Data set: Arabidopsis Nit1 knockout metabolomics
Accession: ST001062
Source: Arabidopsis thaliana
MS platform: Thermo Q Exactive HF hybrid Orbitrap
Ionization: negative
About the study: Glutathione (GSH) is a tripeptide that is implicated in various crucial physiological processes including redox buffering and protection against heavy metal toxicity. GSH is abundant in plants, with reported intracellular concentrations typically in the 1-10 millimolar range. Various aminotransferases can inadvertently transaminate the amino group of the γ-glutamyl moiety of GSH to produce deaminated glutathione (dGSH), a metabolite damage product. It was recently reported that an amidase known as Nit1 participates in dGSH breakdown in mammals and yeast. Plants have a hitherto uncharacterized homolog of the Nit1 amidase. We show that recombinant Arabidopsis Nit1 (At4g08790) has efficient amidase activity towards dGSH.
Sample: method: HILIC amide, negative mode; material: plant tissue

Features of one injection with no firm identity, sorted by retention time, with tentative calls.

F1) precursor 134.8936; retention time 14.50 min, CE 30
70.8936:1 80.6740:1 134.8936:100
Likely inorganic or metal-containing ion. A better scan would help confirm this.

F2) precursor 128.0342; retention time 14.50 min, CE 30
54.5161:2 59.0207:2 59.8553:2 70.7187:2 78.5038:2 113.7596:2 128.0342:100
Ion formula C5H6NO3-; adduct and structure open. A better scan would help confirm this.

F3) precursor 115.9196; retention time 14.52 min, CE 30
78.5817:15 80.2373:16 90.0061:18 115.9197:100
Likely inorganic or metal-containing ion. A better scan would help confirm this.

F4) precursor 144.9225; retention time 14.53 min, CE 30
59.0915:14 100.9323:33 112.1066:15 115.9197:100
Likely inorganic or metal-containing ion.

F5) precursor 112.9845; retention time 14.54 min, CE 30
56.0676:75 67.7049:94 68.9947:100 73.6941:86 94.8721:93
Ion formula C2F3O2-; adduct and structure open. A better scan would help confirm this. Some main peaks are unassigned, so the spectrum may be mixed.

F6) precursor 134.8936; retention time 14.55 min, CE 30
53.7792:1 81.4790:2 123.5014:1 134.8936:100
Likely inorganic or metal-containing ion. A better scan would help confirm this.

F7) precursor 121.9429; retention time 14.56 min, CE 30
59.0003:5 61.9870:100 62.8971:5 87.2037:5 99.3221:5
Likely inorganic or metal-containing ion. A better scan would help confirm this.

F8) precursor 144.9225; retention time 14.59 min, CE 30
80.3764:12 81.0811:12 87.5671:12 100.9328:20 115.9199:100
Likely inorganic or metal-containing ion. A better scan would help confirm this.

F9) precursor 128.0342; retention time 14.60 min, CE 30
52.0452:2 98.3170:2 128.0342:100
Tentative composition C5H6NO3-. A better scan would help confirm this.

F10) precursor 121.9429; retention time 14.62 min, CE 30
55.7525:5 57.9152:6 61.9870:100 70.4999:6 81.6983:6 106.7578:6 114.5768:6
Likely inorganic or metal-containing ion. A better scan would help confirm this.

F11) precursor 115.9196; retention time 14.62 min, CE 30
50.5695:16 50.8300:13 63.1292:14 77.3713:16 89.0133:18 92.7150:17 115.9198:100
Likely inorganic or metal-containing ion. A better scan would help confirm this.

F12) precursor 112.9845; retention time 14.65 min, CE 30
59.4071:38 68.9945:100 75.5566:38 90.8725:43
Ion formula C2F3O2-; adduct and structure open. A better scan would help confirm this. Some main peaks are unassigned, so the spectrum may be mixed.

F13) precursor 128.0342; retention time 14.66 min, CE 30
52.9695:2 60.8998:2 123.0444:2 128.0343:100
Tentative composition C5H6NO3-. A better scan would help confirm this.

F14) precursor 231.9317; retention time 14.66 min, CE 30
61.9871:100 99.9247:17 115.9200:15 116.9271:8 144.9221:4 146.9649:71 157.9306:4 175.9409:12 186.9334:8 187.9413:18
Likely inorganic or metal-containing ion. The spectrum may be mixed.

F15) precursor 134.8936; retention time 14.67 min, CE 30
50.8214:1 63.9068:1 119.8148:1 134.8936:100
Likely inorganic or metal-containing ion. A better scan would help confirm this.

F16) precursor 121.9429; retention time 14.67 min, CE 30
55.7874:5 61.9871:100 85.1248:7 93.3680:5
Likely inorganic or metal-containing ion. A better scan would help confirm this.

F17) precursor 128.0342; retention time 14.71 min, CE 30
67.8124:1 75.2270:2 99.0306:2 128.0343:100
Tentative composition C5H6NO3-. A better scan would help confirm this.

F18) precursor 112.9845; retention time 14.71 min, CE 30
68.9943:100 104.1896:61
[M-H]- of C2HF3O2, probably Trifluoroacetic acid, O=C(O)C(F)(F)F. A better scan would help confirm this.
Peak assignments: 68.9943 CF3- (CO2 lost)
Ranked candidates for C2HF3O2 [M-H]-: Trifluoroacetic acid, O=C(O)C(F)(F)F (74%) | none of these (26%)

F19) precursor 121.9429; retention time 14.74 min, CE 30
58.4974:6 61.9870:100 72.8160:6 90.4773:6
Likely inorganic or metal-containing ion. A better scan would help confirm this.

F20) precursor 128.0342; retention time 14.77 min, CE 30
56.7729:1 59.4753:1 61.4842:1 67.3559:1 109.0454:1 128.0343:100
Tentative composition C5H6NO3-. A better scan would help confirm this.

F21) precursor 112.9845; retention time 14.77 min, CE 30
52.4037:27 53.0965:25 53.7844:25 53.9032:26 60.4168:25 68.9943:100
Ion formula C2F3O2-; adduct and structure open. A better scan would help confirm this. Some main peaks are unassigned, so the spectrum may be mixed.

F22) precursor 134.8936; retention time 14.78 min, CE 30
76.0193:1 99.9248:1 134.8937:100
Likely inorganic or metal-containing ion. A better scan would help confirm this.

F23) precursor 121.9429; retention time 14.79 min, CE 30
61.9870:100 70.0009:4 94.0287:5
Likely inorganic or metal-containing ion. A better scan would help confirm this.

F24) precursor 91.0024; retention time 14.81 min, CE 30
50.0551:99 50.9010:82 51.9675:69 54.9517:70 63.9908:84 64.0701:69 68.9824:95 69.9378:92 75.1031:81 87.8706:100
Likely inorganic or metal-containing ion.

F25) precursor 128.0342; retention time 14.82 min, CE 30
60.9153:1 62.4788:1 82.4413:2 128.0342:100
Ion formula C5H6NO3-; adduct and structure open. A better scan would help confirm this.

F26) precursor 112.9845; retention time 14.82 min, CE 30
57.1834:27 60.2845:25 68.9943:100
Ion C2F3O2-, likely [M-H]- of C2HF3O2; structure open. A better scan would help confirm this.
Peak assignments: 68.9943 CF3- (CO2 lost)
Ranked candidates for C2HF3O2 [M-H]-: Trifluoroacetic acid, O=C(O)C(F)(F)F (27%) | 2,2-difluoro-2-hydroxyacetyl fluoride, O=C(F)C(O)(F)F (5%) | none of these (68%)

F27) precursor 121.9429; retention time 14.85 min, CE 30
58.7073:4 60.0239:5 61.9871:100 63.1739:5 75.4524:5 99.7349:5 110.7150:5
Likely inorganic or metal-containing ion. A better scan would help confirm this.

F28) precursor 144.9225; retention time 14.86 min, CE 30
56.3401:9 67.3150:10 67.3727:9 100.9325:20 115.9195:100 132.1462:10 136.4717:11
Likely inorganic or metal-containing ion. A better scan would help confirm this.

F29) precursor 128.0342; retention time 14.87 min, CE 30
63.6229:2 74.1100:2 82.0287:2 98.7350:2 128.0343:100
Ion formula C5H6NO3-; adduct and structure open. A better scan would help confirm this.

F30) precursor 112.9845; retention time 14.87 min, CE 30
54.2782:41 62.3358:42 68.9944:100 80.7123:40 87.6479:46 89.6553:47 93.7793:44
Ion formula C2F3O2-; adduct and structure open. A better scan would help confirm this. Some main peaks are unassigned, so the spectrum may be mixed.

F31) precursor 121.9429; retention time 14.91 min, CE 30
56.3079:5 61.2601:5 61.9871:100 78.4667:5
Likely inorganic or metal-containing ion. A better scan would help confirm this.

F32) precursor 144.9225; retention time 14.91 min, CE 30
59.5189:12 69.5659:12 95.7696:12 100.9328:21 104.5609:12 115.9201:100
Likely inorganic or metal-containing ion.

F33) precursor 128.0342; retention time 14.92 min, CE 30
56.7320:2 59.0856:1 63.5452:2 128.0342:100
Tentative composition C5H6NO3-. A better scan would help confirm this.

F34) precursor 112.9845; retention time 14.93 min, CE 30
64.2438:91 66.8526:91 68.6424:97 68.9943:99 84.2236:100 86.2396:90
Ion formula C2F3O2-; adduct and structure open. A better scan would help confirm this. Some main peaks are unassigned, so the spectrum may be mixed.
